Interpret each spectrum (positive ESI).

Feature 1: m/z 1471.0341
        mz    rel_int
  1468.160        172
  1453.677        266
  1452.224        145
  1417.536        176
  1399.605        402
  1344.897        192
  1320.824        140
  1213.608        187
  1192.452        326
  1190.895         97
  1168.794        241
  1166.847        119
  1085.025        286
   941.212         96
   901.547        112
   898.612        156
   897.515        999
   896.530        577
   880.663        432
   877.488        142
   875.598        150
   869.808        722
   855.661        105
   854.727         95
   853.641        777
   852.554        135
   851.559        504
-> Tentative composition C81H150NO17P2+. Much of the strong signal is not assigned to this ion. tR 3971 s.

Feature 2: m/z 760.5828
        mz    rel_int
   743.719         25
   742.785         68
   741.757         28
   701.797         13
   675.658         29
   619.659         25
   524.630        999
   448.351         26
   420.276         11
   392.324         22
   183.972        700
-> Tentative composition C42H83NO8P+. A better scan would help confirm this. tR 3973 s.

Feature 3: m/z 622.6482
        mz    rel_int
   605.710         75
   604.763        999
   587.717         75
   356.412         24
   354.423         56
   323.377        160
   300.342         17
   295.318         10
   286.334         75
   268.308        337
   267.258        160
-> Ion formula C41H84NO2+; adduct and structure open. A better scan would help confirm this. Much of the strong signal is not assigned to this ion. tR 3977 s.

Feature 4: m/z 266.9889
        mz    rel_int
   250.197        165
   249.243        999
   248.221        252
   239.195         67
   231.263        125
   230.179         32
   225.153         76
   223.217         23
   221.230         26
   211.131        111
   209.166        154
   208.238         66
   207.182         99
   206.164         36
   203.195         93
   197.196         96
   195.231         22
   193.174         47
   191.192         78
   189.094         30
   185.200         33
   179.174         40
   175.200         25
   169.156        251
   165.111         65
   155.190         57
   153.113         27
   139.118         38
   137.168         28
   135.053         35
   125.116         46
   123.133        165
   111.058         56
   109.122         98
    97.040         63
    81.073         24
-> Likely inorganic or metal-containing ion. A better scan would help confirm this. tR 3981 s.

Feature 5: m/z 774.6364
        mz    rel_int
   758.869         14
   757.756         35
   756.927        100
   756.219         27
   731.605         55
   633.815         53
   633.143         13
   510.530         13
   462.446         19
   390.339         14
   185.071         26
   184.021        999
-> Tentative composition C44H89NO7P+. A better scan would help confirm this. Much of the strong signal is not assigned to this ion. tR 3982 s.

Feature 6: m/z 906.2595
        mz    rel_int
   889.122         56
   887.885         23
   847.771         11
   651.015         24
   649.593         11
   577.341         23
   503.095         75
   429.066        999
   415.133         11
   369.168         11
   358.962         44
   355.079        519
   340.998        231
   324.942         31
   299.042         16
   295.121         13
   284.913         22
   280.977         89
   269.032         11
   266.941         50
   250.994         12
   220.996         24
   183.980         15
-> Likely siloxane background ion. A better scan would help confirm this. tR 3985 s.

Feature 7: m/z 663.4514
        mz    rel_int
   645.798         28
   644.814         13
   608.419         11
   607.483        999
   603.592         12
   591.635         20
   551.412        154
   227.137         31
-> Ion formula C42H64O4P+; adduct and structure open. A better scan would help confirm this. Much of the strong signal is not assigned to this ion. tR 3995 s.

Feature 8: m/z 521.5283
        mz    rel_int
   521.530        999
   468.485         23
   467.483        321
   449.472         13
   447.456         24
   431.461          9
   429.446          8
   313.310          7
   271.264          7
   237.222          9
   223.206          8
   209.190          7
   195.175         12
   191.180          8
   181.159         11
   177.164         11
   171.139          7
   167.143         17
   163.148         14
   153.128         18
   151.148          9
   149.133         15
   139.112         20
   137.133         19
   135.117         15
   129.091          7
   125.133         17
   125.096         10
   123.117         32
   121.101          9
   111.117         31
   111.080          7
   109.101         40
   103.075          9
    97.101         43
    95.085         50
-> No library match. Formula candidates: C35H69O2+, score 0.88. Under C35H69O2+: fragment formulas: 467.483 C31H63O2+, 447.456 C31H59O+, 167.143 C11H19O+, 163.148 C12H19+, 153.128 C10H17O+, 149.133 C11H17+, 139.112 C9H15O+, 137.133 C10H17+, 135.117 C10H15+, 125.133 C9H17+, 123.117 C9H15+, 111.117 C8H15+, 109.101 C8H13+, 97.101 C7H13+, 95.085 C7H11+. tR 3999 s.

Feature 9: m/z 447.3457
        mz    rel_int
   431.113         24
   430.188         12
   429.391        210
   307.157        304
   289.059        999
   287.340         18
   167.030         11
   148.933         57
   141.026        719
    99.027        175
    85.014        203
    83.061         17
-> Tentative composition C28H47O4+. A better scan would help confirm this. Much of the strong signal is not assigned to this ion. tR 4000 s.

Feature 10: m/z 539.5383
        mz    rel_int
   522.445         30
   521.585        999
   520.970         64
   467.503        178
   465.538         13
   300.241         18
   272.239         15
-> Ion formula C35H71O3+; adduct and structure open. A better scan would help confirm this. Much of the strong signal is not assigned to this ion. tR 4002 s.

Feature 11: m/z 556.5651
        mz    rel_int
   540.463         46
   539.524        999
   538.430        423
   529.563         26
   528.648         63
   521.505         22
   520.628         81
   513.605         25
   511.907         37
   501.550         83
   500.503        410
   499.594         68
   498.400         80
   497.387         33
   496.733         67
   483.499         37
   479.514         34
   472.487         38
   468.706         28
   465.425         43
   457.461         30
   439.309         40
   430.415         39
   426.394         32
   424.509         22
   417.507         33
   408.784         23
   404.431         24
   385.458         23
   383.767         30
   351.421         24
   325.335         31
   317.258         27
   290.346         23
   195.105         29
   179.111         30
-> Tentative composition C35H74NO3+. tR 4004 s.

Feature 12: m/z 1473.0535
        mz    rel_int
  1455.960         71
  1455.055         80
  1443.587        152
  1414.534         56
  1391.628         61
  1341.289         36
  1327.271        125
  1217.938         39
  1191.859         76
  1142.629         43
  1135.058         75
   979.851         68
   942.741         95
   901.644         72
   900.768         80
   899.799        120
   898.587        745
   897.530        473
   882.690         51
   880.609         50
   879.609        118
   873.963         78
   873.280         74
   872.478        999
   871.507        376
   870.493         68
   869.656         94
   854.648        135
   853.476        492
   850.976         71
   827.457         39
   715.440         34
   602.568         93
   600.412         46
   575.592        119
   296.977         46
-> Tentative composition C81H152NO17P2+. Much of the strong signal is not assigned to this ion. tR 4006 s.

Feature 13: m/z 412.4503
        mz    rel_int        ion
   395.435         14
   394.480         24
   301.235         48
   285.116         11
   284.353        647
   283.336        999  C20H43+
   114.122         11
-> Tentative composition C27H58NO+. tR 4012 s.

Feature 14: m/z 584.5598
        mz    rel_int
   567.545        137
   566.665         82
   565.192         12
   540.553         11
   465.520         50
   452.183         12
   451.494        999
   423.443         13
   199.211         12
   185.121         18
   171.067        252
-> Tentative composition C36H74NO4+. A better scan would help confirm this. tR 4014 s.

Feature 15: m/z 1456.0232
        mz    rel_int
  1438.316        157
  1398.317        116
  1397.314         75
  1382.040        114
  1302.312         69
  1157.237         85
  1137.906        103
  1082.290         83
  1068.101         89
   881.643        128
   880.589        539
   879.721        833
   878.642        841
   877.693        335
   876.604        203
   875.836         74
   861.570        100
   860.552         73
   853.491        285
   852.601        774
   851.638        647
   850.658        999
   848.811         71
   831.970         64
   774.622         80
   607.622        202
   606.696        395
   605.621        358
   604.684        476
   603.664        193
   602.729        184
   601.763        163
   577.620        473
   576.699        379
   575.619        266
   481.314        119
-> Tentative composition C81H149O17P2+. Another ion of the same compound would help confirm this. Much of the strong signal is not assigned to this ion. tR 4017 s.

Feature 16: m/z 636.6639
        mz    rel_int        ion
   636.663         22 C42H86NO2+ precursor
   618.654        587 C42H84NO+ loss of H2O
   368.389        309 C24H50NO+
   340.358         15
   296.331         46 C20H42N+
   286.310        165 C18H40NO+
   268.300        999 C18H38N+
   111.117         17
    97.101         21
-> [M+H]+ of C42H85NO2; a weak lead is N-[(2S,3R)-3-hydroxyoctadecan-2-yl]tetracosanamide, CCCCCCCCCCCCCCCCCCCCCCCC(=O)NC(C)C(O)CCCCCCCCCCCCCCC or something close to it. tR 4018 s.
Chance of each structure for C42H85NO2 [M+H]+: N-[(2S,3R)-3-hydroxyoctadecan-2-yl]tetracosanamide, CCCCCCCCCCCCCCCCCCCCCCCC(=O)NC(C)C(O)CCCCCCCCCCCCCCC: 0.53; N-(1-hydroxyoctadecan-2-yl)tetracosanamide, CCCCCCCCCCCCCCCCCCCCCCCC(=O)NC(CO)CCCCCCCCCCCCCCCC: 0.05; none of these: 0.42

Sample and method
Organism: Homo sapiens
MS platform: LTQ Orbitrap Velos
Treatment: MERS-CoV expressing RFP infection
Time: 18 hours
Material: Calu-3 2B4 cells
Method: lipidomics, positive mode
Title: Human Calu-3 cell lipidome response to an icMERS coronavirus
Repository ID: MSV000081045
